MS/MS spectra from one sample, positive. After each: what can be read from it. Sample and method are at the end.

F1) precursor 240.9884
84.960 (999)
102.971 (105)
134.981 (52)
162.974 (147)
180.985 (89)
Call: Reads as inorganic or metal-containing ion. A better scan would help confirm this. Confidence 0.77. RT = 19 s

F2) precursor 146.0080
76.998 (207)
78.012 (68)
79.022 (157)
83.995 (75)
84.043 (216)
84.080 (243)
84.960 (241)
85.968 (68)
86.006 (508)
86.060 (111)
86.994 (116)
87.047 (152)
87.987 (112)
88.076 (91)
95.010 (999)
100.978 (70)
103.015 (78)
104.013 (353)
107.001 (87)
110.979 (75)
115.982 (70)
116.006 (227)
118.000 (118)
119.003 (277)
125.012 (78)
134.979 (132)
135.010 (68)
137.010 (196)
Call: Not annotated. RT = 19 s

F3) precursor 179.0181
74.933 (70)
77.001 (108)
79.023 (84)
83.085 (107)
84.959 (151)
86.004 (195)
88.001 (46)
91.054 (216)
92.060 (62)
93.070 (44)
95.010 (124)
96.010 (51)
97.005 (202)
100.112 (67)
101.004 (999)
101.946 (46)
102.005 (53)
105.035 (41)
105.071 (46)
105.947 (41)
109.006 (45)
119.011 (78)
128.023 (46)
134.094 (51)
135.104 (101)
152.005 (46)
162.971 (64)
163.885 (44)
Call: Unassigned. RT = 22 s

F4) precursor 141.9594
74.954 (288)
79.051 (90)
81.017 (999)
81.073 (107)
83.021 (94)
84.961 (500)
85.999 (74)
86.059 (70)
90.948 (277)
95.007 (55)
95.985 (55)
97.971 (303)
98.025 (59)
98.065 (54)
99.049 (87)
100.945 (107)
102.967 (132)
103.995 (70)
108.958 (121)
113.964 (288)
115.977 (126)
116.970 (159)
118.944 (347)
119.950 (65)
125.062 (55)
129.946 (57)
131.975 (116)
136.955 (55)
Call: Losses from the precursor: CO to 113.964. RT = 59 s

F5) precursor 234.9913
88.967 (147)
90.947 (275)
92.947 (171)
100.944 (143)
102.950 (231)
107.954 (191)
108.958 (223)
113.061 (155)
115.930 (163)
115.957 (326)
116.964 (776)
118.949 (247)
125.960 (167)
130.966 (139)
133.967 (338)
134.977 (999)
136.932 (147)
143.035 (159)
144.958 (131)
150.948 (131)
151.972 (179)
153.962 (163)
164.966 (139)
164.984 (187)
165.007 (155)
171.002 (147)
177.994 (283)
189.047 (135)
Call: Losses from the precursor: C5H8O4 to 102.950. Tentative formulas, best first: C7H7O7S+ (score 0.17, explains 49%). RT = 67 s

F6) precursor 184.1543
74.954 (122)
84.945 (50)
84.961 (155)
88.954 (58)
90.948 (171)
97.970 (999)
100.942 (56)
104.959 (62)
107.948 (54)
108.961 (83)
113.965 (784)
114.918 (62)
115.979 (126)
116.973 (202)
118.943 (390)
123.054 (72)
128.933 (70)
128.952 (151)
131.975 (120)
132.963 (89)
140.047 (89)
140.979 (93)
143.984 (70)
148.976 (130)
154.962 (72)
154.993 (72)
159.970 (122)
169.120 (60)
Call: Reads as inorganic or metal-containing ion. A better scan would help confirm this. Confidence 0.78. RT = 70 s

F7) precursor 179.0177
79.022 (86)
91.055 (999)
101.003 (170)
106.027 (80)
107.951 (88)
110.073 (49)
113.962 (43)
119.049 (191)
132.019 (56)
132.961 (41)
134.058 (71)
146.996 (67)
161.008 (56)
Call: Tentative formulas, best first: C9H7O2S+ (score 0.08, explains 40%). RT = 135 s

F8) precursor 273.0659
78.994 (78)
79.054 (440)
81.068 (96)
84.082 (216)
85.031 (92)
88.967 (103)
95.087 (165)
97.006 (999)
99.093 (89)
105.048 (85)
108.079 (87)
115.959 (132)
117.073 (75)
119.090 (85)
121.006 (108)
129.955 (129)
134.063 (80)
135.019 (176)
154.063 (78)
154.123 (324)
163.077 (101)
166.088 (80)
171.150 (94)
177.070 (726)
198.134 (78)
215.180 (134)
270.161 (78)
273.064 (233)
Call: Low-mass fragments fit 99.093 C5H11N2+, 95.087 C7H11+, 84.082 C5H10N+. RT = 141 s

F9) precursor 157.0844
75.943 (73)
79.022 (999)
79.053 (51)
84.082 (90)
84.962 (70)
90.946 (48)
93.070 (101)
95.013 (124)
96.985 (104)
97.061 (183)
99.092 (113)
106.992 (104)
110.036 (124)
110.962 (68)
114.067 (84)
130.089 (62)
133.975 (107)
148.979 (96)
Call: Ion formula probably C8H13O3+. This ion alone may not settle the call. Some main peaks are unassigned, so the spectrum may be mixed. RT = 142 s

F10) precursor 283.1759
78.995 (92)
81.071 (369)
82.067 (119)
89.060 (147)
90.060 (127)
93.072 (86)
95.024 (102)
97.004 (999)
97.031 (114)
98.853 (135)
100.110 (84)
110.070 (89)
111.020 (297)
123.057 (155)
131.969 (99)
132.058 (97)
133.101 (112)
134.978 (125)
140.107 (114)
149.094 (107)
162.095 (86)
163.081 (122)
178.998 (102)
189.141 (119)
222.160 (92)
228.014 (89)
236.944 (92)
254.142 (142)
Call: Low-mass fragments fit 100.110 C6H14N+, 89.060 C4H9O2+, 81.071 C6H9+. Tentative formulas, best first: C13H23N4O3+ (score 0.15, explains 65%). RT = 145 s

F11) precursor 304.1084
78.995 (88)
79.055 (257) C6H7+
81.010 (63)
81.069 (218) C6H9+
97.006 (648) CH6O3P+
99.081 (218) C6H11O+
111.021 (286) C2H8O3P+
135.021 (153) C4H8O3P+
177.068 (999) C7H14O3P+
178.073 (74)
214.140 (45)
215.135 (47)
287.082 (322) C9H21O6P2+ loss of NH3
Call: Ion formula probably C9H24NO6P2+. This ion alone may not settle the call. Confidence 0.68. RT = 147 s

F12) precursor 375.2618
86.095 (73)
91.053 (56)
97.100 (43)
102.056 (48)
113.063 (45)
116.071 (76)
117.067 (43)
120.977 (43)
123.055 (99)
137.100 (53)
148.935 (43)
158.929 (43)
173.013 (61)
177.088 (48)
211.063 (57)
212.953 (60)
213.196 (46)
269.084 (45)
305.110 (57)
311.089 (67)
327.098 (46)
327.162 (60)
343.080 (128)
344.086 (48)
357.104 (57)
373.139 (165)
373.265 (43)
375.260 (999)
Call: Low-mass fragments fit 116.071 C5H10NO2+, 102.056 C4H8NO2+, 97.100 C7H13+, 86.095 C5H12N+. RT = 182 s

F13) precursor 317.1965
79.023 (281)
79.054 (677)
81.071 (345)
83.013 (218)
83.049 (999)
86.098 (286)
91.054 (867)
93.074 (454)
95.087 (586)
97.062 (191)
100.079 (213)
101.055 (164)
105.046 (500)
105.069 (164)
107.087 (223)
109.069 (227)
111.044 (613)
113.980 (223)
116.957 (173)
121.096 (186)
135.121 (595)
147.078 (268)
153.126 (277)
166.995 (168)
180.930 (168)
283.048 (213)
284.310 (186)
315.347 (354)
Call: Low-mass fragments fit 107.087 C8H11+, 95.087 C7H11+, 86.098 C5H12N+, 81.071 C6H9+. Tentative formulas, best first: C17H25N4O2+ (score 0.13, explains 65%). RT = 185 s

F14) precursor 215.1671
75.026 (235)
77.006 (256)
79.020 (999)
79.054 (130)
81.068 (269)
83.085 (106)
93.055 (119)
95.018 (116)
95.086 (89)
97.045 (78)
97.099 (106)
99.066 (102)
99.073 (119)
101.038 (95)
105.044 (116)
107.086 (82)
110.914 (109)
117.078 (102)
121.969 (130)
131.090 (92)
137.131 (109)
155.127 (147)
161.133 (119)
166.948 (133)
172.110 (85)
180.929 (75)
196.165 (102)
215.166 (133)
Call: Low-mass fragments fit 95.086 C7H11+. RT = 191 s

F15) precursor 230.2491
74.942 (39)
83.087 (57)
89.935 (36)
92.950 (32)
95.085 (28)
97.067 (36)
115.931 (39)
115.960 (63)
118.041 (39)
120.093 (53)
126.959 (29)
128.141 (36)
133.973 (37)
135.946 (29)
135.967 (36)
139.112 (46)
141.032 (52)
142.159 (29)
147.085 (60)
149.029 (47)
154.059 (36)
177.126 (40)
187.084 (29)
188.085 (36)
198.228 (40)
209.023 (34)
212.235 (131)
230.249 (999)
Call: Low-mass fragments fit 142.159 C9H20N+. RT = 194 s

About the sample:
Mass spectrometer: maXis
Run type: blank
Project: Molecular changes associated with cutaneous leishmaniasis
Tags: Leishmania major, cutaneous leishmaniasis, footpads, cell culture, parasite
